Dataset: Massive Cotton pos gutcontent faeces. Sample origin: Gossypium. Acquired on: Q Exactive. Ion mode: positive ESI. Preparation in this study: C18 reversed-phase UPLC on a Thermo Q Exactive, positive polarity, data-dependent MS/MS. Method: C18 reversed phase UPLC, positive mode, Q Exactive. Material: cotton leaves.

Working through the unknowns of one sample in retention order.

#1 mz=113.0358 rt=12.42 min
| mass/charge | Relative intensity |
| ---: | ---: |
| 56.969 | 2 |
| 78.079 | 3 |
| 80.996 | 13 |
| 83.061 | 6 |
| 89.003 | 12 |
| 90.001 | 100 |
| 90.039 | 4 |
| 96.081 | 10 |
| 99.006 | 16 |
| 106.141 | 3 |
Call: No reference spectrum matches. No confident formula.

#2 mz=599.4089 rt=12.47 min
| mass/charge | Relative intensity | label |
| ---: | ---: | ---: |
| 121.101 | 8 | C9H13+ |
| 145.101 | 9 | C11H13+ |
| 147.081 | 13 | C10H11O+ |
| 157.101 | 9 | C12H13+ |
| 165.091 | 54 | C10H13O2+ |
| 203.143 | 24 | C14H19O+ |
| 221.154 | 100 | C14H21O2+ |
| 247.169 | 19 | C16H23O2+ |
| 287.200 | 9 |  |
| 599.410 | 67 | precursor |
Call: Ion formula probably C40H55O4+. Estimated probability 0.81.

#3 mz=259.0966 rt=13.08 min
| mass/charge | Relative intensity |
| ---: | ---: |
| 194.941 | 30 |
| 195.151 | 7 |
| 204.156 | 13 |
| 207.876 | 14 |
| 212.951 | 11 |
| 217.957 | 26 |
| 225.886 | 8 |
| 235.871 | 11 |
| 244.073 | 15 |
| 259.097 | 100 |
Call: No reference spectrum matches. No confident formula.

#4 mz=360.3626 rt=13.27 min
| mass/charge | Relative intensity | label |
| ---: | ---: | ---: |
| 58.066 | 6 | C3H8N+ |
| 91.055 | 18 | C7H7+ |
| 119.086 | 2 | C9H11+ |
| 201.246 | 2 |  |
| 225.775 | 2 |  |
| 268.299 | 19 |  |
| 360.362 | 100 | precursor |
Call: Likely Cetalkonium, CCCCCCCCCCCCCCCC[N+](C)(C)Cc1ccccc1 or a close isomer (C25H46N, [M]+). Likely class: Benzene and substituted derivatives. Estimated probability 0.80.
Candidates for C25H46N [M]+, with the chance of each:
0.80 Cetalkonium, CCCCCCCCCCCCCCCC[N+](C)(C)Cc1ccccc1
0.20 none of these

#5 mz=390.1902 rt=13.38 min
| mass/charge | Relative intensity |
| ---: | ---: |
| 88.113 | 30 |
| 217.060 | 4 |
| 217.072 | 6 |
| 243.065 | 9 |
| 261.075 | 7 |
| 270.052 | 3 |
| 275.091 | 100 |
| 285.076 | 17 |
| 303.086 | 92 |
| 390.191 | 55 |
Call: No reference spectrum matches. Ranked ion formulas (unconfirmed): C21H28NO6+ (score 0.32, explains 54%). Low-mass fragments fit 88.113 C5H14N+.

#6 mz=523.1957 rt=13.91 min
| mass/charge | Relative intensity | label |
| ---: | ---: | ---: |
| 215.929 | 12 |  |
| 215.942 | 12 |  |
| 373.142 | 9 |  |
| 391.154 | 9 | C24H23O5+ (loss of C5H8O4) |
| 431.185 | 17 |  |
| 443.184 | 9 |  |
| 459.179 | 24 |  |
| 461.196 | 100 | C28H29O6+ (loss of CH2O3) |
| 487.176 | 56 | C29H27O7+ (loss of 2 H2O) |
| 505.186 | 82 | C29H29O8+ (loss of H2O) |
Call: Ion formula probably C29H31O9+. Estimated probability 0.58.

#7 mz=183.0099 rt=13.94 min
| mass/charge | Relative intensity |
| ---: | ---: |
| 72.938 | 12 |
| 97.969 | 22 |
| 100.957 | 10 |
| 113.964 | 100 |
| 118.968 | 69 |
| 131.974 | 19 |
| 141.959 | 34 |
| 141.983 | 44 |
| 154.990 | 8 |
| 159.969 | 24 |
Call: Reads as inorganic or metal-containing ion. Estimated probability 0.80.

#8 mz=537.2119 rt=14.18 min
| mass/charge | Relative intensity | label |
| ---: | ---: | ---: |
| 387.158 | 12 |  |
| 389.138 | 7 | C24H21O5+ (loss of C6H12O4) |
| 405.170 | 12 | C25H25O5+ (loss of C5H8O4) |
| 443.187 | 6 | C28H27O5+ (loss of C2H6O4) |
| 445.200 | 10 |  |
| 457.202 | 7 | C29H29O5+ (loss of CH4O4) |
| 473.196 | 27 | C29H29O6+ (loss of CH2O2 + H2O) |
| 475.212 | 100 | C29H31O6+ (loss of CH2O3) |
| 501.190 | 34 |  |
| 519.202 | 93 | C30H31O8+ (loss of H2O) |
Call: Ion formula probably C30H33O9+. Estimated probability 0.65.

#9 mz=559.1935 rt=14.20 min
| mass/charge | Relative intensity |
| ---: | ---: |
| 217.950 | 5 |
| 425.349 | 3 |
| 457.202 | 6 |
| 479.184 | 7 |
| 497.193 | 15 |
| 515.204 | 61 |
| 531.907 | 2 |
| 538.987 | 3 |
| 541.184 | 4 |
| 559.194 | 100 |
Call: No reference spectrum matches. Ranked ion formulas (unconfirmed): C30H32NaO9+ (score 0.71, explains 59%). The first would be C30H32O9 as [M+Na]+. Under C30H32NaO9+: peaks explained: 541.184 C30H30NaO8+, 515.204 C29H32NaO7+, 497.193 C29H30NaO6+, 479.184 C29H28NaO5+. Neutral losses: CO2 to 515.204.

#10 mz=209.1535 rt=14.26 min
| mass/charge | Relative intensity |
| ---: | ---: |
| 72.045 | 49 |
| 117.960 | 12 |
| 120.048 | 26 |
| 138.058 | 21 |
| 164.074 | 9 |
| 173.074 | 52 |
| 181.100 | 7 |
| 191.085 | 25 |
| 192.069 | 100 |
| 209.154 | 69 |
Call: Ion formula probably C13H21O2+. This spectrum alone may not be enough to confirm it. Some main peaks are unassigned, so the spectrum may be mixed.

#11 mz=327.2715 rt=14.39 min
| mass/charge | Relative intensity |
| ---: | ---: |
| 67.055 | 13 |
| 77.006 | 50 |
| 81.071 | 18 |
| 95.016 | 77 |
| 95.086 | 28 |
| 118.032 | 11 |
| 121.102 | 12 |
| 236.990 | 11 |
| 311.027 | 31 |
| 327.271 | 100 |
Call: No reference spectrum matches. No confident formula. Low-mass fragments fit 121.102 C9H13+, 95.086 C7H11+, 81.071 C6H9+, 67.055 C5H7+.

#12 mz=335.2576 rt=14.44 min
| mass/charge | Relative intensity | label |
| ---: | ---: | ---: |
| 59.061 | 9 |  |
| 67.055 | 18 | C5H7+ |
| 81.070 | 27 | C6H9+ |
| 95.086 | 27 | C7H11+ |
| 109.102 | 15 | C8H13+ |
| 121.102 | 12 | C9H13+ |
| 149.133 | 11 | C11H17+ (loss of C10H18O3) |
| 189.006 | 9 |  |
| 261.222 | 14 | C18H29O+ (loss of C3H6O2) |
| 335.258 | 100 | precursor |
Call: Probably MG 18:3, C21H36O4, as [M+H-H2O]+. Estimated probability 0.81.

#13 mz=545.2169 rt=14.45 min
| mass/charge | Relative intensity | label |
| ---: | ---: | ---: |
| 215.814 | 11 |  |
| 415.118 | 5 | C25H19O6+ (loss of C7H14O2) |
| 457.165 | 5 | C28H25O6+ (loss of C4H8O2) |
| 484.189 | 5 | C30H28O6+• |
| 485.159 | 11 |  |
| 497.161 | 9 | C30H25O7+ (loss of C2H8O) |
| 503.173 | 5 | C29H27O8+ (loss of C3H6) |
| 512.184 | 11 | C31H28O7+• |
| 527.207 | 35 | C32H31O7+ (loss of H2O) |
| 545.218 | 100 | precursor |
Call: Ion formula probably C32H33O8+. Estimated probability 0.54.

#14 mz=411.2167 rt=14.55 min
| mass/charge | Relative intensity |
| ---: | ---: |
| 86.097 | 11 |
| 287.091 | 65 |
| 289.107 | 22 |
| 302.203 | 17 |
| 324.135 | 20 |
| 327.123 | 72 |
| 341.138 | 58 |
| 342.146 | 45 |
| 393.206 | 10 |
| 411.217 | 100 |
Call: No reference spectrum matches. No confident formula. Low-mass fragments fit 86.097 C5H12N+. Possible markers: 86.097 (leucine or isoleucine immonium).

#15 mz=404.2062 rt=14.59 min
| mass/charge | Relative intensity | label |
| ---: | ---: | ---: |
| 257.080 | 10 |  |
| 259.097 | 4 | C15H15O4+ (loss of C7H15NO2) |
| 274.083 | 5 |  |
| 274.107 | 7 | C15H16NO4+ (loss of C7H14O2) |
| 289.107 | 27 | C16H17O5+ (loss of C6H13NO) |
| 302.102 | 4 | C16H16NO5+ (loss of C6H14O) |
| 316.118 | 10 | C17H18NO5+ (loss of C5H12O) |
| 344.185 | 63 | C20H26NO4+ (loss of C2H4O2) |
| 372.181 | 28 | C21H26NO5+ (loss of CH4O) |
| 404.207 | 100 | precursor |
Call: Ion formula probably C22H30NO6+. Estimated probability 0.65.
